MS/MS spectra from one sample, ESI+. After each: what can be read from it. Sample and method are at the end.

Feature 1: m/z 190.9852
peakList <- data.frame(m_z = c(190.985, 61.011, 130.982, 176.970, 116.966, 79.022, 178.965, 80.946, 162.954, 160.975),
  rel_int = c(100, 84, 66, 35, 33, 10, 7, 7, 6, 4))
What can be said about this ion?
Likely inorganic or metal-containing ion. RT = 0.7 min

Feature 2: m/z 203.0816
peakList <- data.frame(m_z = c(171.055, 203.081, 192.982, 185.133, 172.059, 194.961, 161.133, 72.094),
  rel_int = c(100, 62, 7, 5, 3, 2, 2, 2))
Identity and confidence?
Tentative composition C11H11N2O2+. The call may need more than this one scan. RT = 2.2 min.
Peaks:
171.055 C10H7N2O+ (loss of CH4O)
203.081 precursor

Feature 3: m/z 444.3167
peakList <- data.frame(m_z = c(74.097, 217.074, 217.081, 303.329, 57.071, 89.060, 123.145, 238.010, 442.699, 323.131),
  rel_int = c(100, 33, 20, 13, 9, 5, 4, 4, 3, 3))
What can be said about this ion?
By mass alone: 89.060 C4H9O2+, 74.097 C4H12N+. RT = 2.8 min

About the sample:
Acquired on: Q Exactive HF
Preparation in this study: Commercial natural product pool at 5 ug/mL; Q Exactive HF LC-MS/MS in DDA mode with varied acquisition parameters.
Dose: 5 ug/mL
Method: DDA, MS2 resolution 60K
Material: commercial natural products pool
Title: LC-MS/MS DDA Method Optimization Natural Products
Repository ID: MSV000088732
